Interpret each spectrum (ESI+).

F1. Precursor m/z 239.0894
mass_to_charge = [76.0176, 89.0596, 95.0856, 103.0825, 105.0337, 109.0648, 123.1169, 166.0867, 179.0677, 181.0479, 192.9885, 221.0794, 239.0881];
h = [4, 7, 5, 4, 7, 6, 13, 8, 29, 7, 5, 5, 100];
label = ["", "C4H9O2+", "C7H11+", "", "C7H5O+", "C7H9O+", "", "", "C8H12NaO3+ (loss of C2H4O2)", "C7H10NaO4+ (loss of C3H6O)", "", "C10H14NaO4+ (loss of H2O)", "precursor"]
Assignment: Likely formula C10H16O5 ([M+Na]+, ion C10H16NaO5+). RT 31 s.

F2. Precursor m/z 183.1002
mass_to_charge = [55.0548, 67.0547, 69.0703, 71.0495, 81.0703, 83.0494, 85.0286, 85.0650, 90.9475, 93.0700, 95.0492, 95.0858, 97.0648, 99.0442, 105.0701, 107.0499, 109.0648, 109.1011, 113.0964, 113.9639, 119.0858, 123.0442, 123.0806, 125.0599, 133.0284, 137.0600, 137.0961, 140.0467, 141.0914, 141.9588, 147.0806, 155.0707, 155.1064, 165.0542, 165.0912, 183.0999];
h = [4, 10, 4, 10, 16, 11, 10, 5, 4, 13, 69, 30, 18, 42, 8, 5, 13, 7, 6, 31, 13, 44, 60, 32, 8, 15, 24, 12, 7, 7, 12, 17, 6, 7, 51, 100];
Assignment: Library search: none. No confident formula. Small ions: 165.0912 C10H13O2+, 155.1064 C9H15O2+, 155.0707 C8H11O3+, 141.0914 C8H13O2+, 137.0961 C9H13O+, 137.0600 C8H9O2+, 125.0599 C7H9O2+, 123.0442 C7H7O2+, 119.0858 C9H11+, 113.0964 C7H13O+, 109.1011 C8H13+, 109.0648 C7H9O+, 105.0701 C8H9+, 99.0442 C5H7O2+, 97.0648 C6H9O+, 95.0858 C7H11+, 95.0492 C6H7O+, 93.0700 C7H9+, 85.0650 C5H9O+, 85.0286 C4H5O2+, 83.0494 C5H7O+, 81.0703 C6H9+, 71.0495 C4H7O+, 69.0703 C5H9+, 67.0547 C5H7+. RT 54 s.

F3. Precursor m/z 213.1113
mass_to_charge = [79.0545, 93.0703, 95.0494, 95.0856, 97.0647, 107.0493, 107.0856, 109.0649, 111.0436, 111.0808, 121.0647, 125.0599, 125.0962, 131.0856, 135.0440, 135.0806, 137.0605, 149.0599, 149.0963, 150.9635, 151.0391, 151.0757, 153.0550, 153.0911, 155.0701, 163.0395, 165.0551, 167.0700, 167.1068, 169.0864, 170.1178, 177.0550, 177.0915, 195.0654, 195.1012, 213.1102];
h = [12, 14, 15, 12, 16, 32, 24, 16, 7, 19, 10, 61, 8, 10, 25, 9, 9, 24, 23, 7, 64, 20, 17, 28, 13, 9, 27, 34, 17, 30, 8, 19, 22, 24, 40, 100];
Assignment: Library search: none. No confident formula. Neutral losses: H2O to 195.1012, C2H6O to 167.0700, C2H4O2 to 153.0911, CH2O2 + H2O to 149.0963. Small ions: 169.0864 C9H13O3+, 167.1068 C10H15O2+, 155.0701 C8H11O3+, 153.0911 C9H13O2+, 153.0550 C8H9O3+, 151.0757 C9H11O2+, 149.0963 C10H13O+, 135.0806 C9H11O+, 125.0962 C8H13O+, 125.0599 C7H9O2+, 121.0647 C8H9O+, 111.0808 C7H11O+, 109.0649 C7H9O+, 107.0856 C8H11+, 107.0493 C7H7O+, 97.0647 C6H9O+, 95.0856 C7H11+, 95.0494 C6H7O+, 93.0703 C7H9+, 79.0545 C6H7+. RT 58 s.

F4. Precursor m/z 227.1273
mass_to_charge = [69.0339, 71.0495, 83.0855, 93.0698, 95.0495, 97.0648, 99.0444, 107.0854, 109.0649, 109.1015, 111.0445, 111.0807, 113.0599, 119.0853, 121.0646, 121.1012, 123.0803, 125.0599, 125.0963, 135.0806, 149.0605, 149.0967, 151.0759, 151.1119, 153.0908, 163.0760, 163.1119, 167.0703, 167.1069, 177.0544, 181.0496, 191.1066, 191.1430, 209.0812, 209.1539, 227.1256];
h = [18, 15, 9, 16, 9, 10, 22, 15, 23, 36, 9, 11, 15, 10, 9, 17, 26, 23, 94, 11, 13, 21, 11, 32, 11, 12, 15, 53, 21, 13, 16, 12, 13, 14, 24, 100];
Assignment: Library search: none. No confident formula. Neutral losses: 2 H2O to 191.1066, C2H4O2 to 167.1069, CH2O2 + H2O to 163.1119. Small ions: 167.1069 C10H15O2+, 163.1119 C11H15O+, 151.1119 C10H15O+, 151.0759 C9H11O2+, 149.0967 C10H13O+, 135.0806 C9H11O+, 125.0963 C8H13O+, 125.0599 C7H9O2+, 121.1012 C9H13+, 121.0646 C8H9O+, 119.0853 C9H11+, 113.0599 C6H9O2+, 111.0807 C7H11O+, 111.0445 C6H7O2+, 109.1015 C8H13+, 109.0649 C7H9O+, 107.0854 C8H11+, 99.0444 C5H7O2+, 97.0648 C6H9O+, 95.0495 C6H7O+, 93.0698 C7H9+, 83.0855 C6H11+, 71.0495 C4H7O+, 69.0339 C4H5O+. RT 92 s.

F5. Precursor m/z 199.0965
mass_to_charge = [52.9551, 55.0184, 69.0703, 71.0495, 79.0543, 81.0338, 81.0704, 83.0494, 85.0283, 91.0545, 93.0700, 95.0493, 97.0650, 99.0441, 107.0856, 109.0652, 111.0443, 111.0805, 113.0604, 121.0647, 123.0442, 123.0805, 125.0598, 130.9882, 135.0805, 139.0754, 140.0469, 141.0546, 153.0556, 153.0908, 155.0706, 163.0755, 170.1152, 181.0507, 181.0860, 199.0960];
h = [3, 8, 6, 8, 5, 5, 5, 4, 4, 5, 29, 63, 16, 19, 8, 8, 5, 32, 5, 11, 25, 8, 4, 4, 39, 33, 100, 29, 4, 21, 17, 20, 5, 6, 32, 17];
label = ["", "C3H3O+", "C5H9+", "C4H7O+", "C6H7+", "C5H5O+", "C6H9+", "C5H7O+", "", "C7H7+", "C7H9+", "C6H7O+", "C6H9O+", "C5H7O2+", "C8H11+ (loss of C2H4O4)", "C7H9O+ (loss of C3H6O3)", "C6H7O2+ (loss of C4H8O2)", "C7H11O+ (loss of C3H4O3)", "C6H9O2+ (loss of C4H6O2)", "C8H9O+ (loss of C2H6O3)", "C7H7O2+ (loss of C3H8O2)", "", "C7H9O2+ (loss of C3H6O2)", "", "C9H11O+ (loss of CH2O2 + H2O)", "C8H11O2+ (loss of C2H4O2)", "C7H8O3+•", "C7H9O3+ (loss of C3H6O)", "C8H9O3+ (loss of C2H6O)", "C9H13O2+ (loss of CH2O2)", "C8H11O3+ (loss of C2H4O)", "C10H11O2+ (loss of 2 H2O)", "", "", "C10H13O3+ (loss of H2O)", "precursor"]
Assignment: Likely formula C10H14O4 ([M+H]+, ion C10H15O4+). This scan alone may not settle the call. RT 93 s.

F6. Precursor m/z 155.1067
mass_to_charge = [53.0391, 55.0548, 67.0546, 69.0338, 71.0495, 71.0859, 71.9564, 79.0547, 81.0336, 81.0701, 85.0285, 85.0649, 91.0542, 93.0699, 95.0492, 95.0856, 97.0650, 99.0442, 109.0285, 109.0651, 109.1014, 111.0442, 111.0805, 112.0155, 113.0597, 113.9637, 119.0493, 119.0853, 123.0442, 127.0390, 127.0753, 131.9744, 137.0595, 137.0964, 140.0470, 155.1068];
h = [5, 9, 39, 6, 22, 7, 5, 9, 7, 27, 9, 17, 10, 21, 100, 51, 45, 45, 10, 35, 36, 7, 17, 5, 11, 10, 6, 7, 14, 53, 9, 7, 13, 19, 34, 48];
label = ["C4H5+", "C4H7+", "C5H7+ (loss of C4H8O2)", "C4H5O+ (loss of C5H10O)", "C4H7O+ (loss of C5H8O)", "C5H11+ (loss of C4H4O2)", "", "C6H7+ (loss of C3H8O2)", "C5H5O+ (loss of C4H10O)", "C6H9+ (loss of C3H6O2)", "C4H5O2+ (loss of C5H10)", "C5H9O+ (loss of C4H6O)", "C7H7+ (loss of C2H8O2)", "C7H9+ (loss of C2H6O2)", "C6H7O+ (loss of C3H8O)", "C7H11+ (loss of C2H4O2)", "C6H9O+ (loss of C3H6O)", "C5H7O2+ (loss of C4H8)", "", "C7H9O+ (loss of C2H6O)", "C8H13+ (loss of CH2O2)", "C6H7O2+ (loss of C3H8)", "C7H11O+ (loss of C2H4O)", "", "C6H9O2+ (loss of C3H6)", "", "", "C9H11+ (loss of 2 H2O)", "", "", "C7H11O2+ (loss of C2H4)", "", "", "C9H13O+ (loss of H2O)", "", "precursor"]
Assignment: Likely formula C9H14O2 ([M+H]+, ion C9H15O2+). RT 97 s.

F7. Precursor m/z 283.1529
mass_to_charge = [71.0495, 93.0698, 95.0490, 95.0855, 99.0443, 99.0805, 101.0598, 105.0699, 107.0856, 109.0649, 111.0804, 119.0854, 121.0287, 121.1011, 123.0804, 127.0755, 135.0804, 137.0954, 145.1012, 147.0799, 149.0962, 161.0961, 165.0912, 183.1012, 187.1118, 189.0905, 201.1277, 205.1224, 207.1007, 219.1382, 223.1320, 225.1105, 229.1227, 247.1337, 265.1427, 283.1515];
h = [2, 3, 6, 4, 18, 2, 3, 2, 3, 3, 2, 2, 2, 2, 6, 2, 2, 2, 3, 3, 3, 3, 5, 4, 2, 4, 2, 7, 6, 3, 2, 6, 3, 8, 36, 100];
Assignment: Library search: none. No confident formula. Neutral losses: H2O to 265.1427. Small ions: 165.0912 C10H13O2+, 149.0962 C10H13O+, 145.1012 C11H13+, 135.0804 C9H11O+, 127.0755 C7H11O2+, 121.1011 C9H13+, 119.0854 C9H11+, 111.0804 C7H11O+, 109.0649 C7H9O+, 107.0856 C8H11+, 105.0699 C8H9+, 101.0598 C5H9O2+, 99.0805 C6H11O+, 99.0443 C5H7O2+, 95.0855 C7H11+, 95.0490 C6H7O+, 93.0698 C7H9+, 71.0495 C4H7O+. RT 131 s.

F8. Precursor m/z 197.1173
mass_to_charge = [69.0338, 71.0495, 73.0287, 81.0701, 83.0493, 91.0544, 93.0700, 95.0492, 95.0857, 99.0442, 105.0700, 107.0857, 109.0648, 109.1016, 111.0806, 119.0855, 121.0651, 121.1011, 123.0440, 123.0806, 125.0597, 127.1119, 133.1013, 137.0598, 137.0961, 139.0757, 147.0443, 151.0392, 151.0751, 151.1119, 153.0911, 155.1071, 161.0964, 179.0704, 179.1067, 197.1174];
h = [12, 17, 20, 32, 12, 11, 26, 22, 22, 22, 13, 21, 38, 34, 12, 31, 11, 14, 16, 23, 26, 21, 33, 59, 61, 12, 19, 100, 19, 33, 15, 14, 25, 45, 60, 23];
label = ["C4H5O+", "C4H7O+", "C3H5O2+", "C6H9+", "C5H7O+", "C7H7+", "C7H9+", "C6H7O+", "C7H11+", "C5H7O2+ (loss of C6H10O)", "C8H9+ (loss of C3H8O3)", "C8H11+ (loss of C3H6O3)", "C7H9O+ (loss of C4H8O2)", "C8H13+ (loss of C3H4O3)", "C7H11O+ (loss of C4H6O2)", "C9H11+ (loss of C2H6O3)", "C8H9O+ (loss of C3H8O2)", "C9H13+ (loss of C2H4O3)", "C7H7O2+ (loss of C4H10O)", "", "C7H9O2+ (loss of C4H8O)", "C8H15O+ (loss of C3H2O2)", "C10H13+ (loss of CH2O2 + H2O)", "C8H9O2+ (loss of C3H8O)", "C9H13O+ (loss of C2H4O2)", "C8H11O2+ (loss of C3H6O)", "", "", "C9H11O2+ (loss of C2H6O)", "C10H15O+ (loss of CH2O2)", "C9H13O2+ (loss of C2H4O)", "C9H15O2+ (loss of C2H2O)", "C11H13O+ (loss of 2 H2O)", "", "C11H15O2+ (loss of H2O)", "precursor"]
Assignment: Ion formula C11H17O3+; adduct and structure open. RT 138 s.

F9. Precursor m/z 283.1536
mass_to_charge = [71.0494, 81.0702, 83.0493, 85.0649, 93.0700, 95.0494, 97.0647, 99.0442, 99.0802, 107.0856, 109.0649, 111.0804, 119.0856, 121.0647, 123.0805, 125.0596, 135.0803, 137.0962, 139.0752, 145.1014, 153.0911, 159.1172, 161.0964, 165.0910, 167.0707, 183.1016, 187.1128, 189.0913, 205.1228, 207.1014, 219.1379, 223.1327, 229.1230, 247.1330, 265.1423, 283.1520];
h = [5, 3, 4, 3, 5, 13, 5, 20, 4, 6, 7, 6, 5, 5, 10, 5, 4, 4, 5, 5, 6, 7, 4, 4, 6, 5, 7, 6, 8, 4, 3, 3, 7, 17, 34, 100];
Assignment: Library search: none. No confident formula. Neutral losses: H2O to 265.1423, 2 H2O to 247.1330, 3 H2O to 229.1230, C6H10O4 to 137.0962. Small ions: 167.0707 C9H11O3+, 159.1172 C12H15+, 153.0911 C9H13O2+, 145.1014 C11H13+, 137.0962 C9H13O+, 135.0803 C9H11O+, 125.0596 C7H9O2+, 121.0647 C8H9O+, 119.0856 C9H11+, 111.0804 C7H11O+, 109.0649 C7H9O+, 107.0856 C8H11+, 99.0802 C6H11O+, 99.0442 C5H7O2+, 97.0647 C6H9O+, 95.0494 C6H7O+, 93.0700 C7H9+, 85.0649 C5H9O+, 83.0493 C5H7O+, 81.0702 C6H9+, 71.0494 C4H7O+. RT 146 s.

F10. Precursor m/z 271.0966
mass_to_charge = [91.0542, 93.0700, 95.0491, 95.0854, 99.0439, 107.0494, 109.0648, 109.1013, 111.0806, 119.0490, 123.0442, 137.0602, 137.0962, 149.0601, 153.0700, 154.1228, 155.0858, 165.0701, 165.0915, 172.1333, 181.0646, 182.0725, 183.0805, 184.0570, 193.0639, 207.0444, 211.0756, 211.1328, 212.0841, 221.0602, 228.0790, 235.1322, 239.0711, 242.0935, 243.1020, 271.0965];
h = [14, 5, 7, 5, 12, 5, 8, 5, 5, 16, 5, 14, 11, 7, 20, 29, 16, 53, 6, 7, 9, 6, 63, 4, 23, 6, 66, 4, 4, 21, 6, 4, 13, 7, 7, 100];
label = ["C7H7+", "C7H9+", "C6H7O+", "", "C5H7O2+", "C7H7O+", "C7H9O+", "", "", "C8H7O+", "C7H7O2+", "C8H9O2+", "", "C9H9O2+", "C12H9+", "", "C12H11+", "C13H9+", "", "", "C13H9O+ (loss of C3H6O3)", "", "C13H11O+ (loss of C3H4O3)", "", "", "", "C14H11O2+ (loss of C2H4O2)", "", "", "C15H9O2+ (loss of CH6O2)", "", "", "C15H11O3+ (loss of CH4O)", "C15H14O3+•", "C15H15O3+ (loss of CO)", "precursor"]
Assignment: Tentatively COc1cc(C=Cc2ccc(O)c(C=O)c2)ccc1O or a related isomer (C16H14O4, [M+H]+). Likely class: Stilbenes. RT 147 s.
Ranked candidates for C16H14O4 [M+H]+: COc1cc(C=Cc2ccc(O)c(C=O)c2)ccc1O (12%); COc1cc(C=Cc2ccc(O)cc2)cc(C=O)c1O (in silico) (5%); none of these (83%)

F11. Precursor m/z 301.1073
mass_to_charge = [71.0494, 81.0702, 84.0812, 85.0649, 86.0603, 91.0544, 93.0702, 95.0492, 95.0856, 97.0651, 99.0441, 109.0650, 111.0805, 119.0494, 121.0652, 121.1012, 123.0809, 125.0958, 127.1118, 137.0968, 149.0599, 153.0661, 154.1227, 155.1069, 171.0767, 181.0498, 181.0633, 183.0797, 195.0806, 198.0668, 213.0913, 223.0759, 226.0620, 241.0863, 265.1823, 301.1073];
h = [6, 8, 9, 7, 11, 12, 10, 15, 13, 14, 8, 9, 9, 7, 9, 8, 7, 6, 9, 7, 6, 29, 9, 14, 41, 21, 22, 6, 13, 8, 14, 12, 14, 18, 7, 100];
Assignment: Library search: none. No confident formula. Neutral losses: C2H4O2 to 241.0863. Small ions: 171.0767 C7H11N2O3+, 154.1227 C9H16NO+, 153.0661 C7H9N2O2+, 121.1012 C9H13+, 121.0652 C8H9O+, 111.0805 C7H11O+, 109.0650 C7H9O+, 99.0441 C5H7O2+, 97.0651 C6H9O+, 95.0856 C7H11+, 95.0492 C6H7O+, 93.0702 C7H9+, 91.0544 C7H7+, 86.0603 C4H8NO+, 85.0649 C5H9O+, 84.0812 C5H10N+, 81.0702 C6H9+, 71.0494 C4H7O+. Possible markers: 91.0544 (benzyl or tropylium), 84.0812 (lysine or pipecolate immonium). RT 163 s.

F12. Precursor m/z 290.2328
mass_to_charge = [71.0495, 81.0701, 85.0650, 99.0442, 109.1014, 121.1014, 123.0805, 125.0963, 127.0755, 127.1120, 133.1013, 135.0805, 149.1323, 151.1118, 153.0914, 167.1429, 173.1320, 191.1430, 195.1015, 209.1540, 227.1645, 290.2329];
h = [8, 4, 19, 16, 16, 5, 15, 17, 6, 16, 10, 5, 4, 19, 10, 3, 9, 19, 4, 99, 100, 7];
label = ["C4H7O+", "C6H9+", "C5H9O+", "C5H7O2+", "C8H13+", "C9H13+", "", "C8H13O+", "C7H11O2+", "C8H15O+", "C10H13+", "C9H11O+", "", "C10H15O+", "C9H13O2+", "", "C13H17+", "C13H19O+ (loss of C2H13NO3)", "", "C13H21O2+ (loss of C2H11NO2)", "C13H23O3+ (loss of C2H9NO)", "precursor"]
Assignment: Likely formula C15H28O4 ([M+NH4]+, ion C15H32NO4+). RT 168 s.

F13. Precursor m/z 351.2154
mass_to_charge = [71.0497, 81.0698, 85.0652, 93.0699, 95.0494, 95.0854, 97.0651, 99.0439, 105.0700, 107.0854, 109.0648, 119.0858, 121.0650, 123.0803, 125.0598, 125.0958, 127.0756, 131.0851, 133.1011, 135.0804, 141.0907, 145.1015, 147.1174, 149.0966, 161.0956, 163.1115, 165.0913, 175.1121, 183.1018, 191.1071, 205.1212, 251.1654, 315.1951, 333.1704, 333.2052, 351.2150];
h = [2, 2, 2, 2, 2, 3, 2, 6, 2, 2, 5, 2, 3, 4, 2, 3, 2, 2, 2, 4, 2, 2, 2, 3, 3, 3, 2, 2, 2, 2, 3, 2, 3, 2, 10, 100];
label = ["C4H7O+", "C6H9+", "C5H9O+", "C7H9+", "C6H7O+", "C7H11+", "C6H9O+", "C5H7O2+", "C8H9+", "C8H11+", "C7H9O+", "C9H11+", "C8H9O+", "", "C7H9O2+", "C8H13O+", "C7H11O2+", "C10H11+", "C10H13+", "C9H11O+", "C8H13O2+", "C11H13+", "C11H15+", "C10H13O+", "C11H13O+", "C11H15O+", "C10H13O2+", "C12H15O+", "C10H15O3+", "C12H15O2+", "", "C15H23O3+", "", "", "", "precursor"]
Assignment: Tentative composition C18H32NaO5+. This ion alone may not settle the call. RT 186 s.

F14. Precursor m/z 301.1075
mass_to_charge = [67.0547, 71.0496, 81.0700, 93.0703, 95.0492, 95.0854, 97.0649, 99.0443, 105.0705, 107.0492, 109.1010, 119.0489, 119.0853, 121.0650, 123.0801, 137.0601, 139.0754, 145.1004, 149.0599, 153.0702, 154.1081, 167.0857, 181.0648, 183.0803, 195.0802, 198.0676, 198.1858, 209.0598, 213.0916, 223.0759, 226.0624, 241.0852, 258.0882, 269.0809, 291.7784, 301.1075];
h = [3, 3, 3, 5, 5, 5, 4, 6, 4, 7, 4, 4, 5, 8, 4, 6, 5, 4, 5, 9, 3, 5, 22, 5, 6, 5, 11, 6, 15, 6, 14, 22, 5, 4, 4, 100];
label = ["C5H7+", "C4H7O+", "C6H9+", "C7H9+", "C6H7O+", "C7H11+", "C6H9O+", "C5H7O2+", "C8H9+", "C7H7O+", "", "C8H7O+", "C9H11+", "C8H9O+", "", "C8H9O2+", "C8H11O2+", "C11H13+", "C9H9O2+", "C12H9+", "", "C13H11+", "C13H9O+", "C13H11O+", "C14H11O+", "C13H10O2+•", "", "C14H9O2+ (loss of C3H8O3)", "C14H13O2+ (loss of C3H4O3)", "C15H11O2+ (loss of C2H6O3)", "C14H10O3+•", "C15H13O3+ (loss of C2H4O2)", "C15H14O4+•", "C16H13O4+ (loss of CH4O)", "", "precursor"]
Assignment: Likely formula C17H16O5 ([M+H]+, ion C17H17O5+). RT 204 s.
Ranked candidates for C17H16O5 [M+H]+: COc1cc(C=Cc2cc(C=O)c(O)c(OC)c2)ccc1O (14%); COc1cc(C=Cc2cc(C=O)cc(OC)c2O)ccc1O (in silico) (5%); none of these (81%)

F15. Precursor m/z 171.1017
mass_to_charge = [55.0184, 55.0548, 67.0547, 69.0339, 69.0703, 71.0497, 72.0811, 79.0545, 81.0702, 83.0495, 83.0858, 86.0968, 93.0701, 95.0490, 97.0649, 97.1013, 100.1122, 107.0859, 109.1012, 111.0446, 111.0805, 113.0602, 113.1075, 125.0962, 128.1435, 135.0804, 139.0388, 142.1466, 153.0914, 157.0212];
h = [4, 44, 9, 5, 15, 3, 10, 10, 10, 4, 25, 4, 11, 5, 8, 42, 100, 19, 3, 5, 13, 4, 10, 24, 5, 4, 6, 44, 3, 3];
label = ["C3H3O+", "C4H7+", "C5H7+", "C4H5O+", "C5H9+", "", "", "C6H7+ (loss of C3H8O3)", "C6H9+ (loss of C3H6O3)", "C5H7O+ (loss of C4H8O2)", "C6H11+ (loss of C3H4O3)", "", "C7H9+ (loss of C2H6O3)", "C6H7O+ (loss of C3H8O2)", "C6H9O+ (loss of C3H6O2)", "C7H13+ (loss of C2H2O3)", "", "C8H11+ (loss of CH2O2 + H2O)", "", "C6H7O2+ (loss of C3H8O)", "C7H11O+ (loss of C2H4O2)", "", "", "C8H13O+ (loss of CH2O2)", "", "C9H11O+ (loss of 2 H2O)", "", "", "", ""]
Assignment: Likely formula C9H14O3 ([M+H]+, ion C9H15O3+). RT 243 s.

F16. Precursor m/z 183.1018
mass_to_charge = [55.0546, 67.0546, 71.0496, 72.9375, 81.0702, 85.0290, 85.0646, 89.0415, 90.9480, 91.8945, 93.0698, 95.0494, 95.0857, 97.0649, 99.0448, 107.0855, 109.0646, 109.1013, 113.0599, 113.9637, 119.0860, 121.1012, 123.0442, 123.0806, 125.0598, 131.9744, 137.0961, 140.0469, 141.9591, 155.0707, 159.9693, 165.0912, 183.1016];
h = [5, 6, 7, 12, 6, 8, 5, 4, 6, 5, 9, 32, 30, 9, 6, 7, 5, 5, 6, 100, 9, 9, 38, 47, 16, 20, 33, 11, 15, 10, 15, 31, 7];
label = ["C4H7+", "C5H7+", "C4H7O+", "", "C6H9+", "C4H5O2+ (loss of C6H10O)", "C5H9O+ (loss of C5H6O2)", "", "", "", "C7H9+ (loss of C3H6O3)", "C6H7O+ (loss of C4H8O2)", "C7H11+ (loss of C3H4O3)", "C6H9O+ (loss of C4H6O2)", "C5H7O2+ (loss of C5H8O)", "C8H11+ (loss of C2H4O3)", "C7H9O+ (loss of C3H6O2)", "C8H13+ (loss of C2H2O3)", "C6H9O2+ (loss of C4H6O)", "", "C9H11+ (loss of CH2O2 + H2O)", "C9H13+ (loss of CH2O3)", "C7H7O2+ (loss of C3H8O)", "", "C7H9O2+ (loss of C3H6O)", "", "C9H13O+ (loss of CH2O2)", "C7H8O3+•", "", "C8H11O3+ (loss of C2H4)", "", "C10H13O2+ (loss of H2O)", "precursor"]
Assignment: Likely formula C10H14O3 ([M+H]+, ion C10H15O3+). RT 362 s.

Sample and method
Source: Homo sapiens
Acquired on: Q Exactive
This injection: material: skin swab
Study: Pharm vs Control Skin study
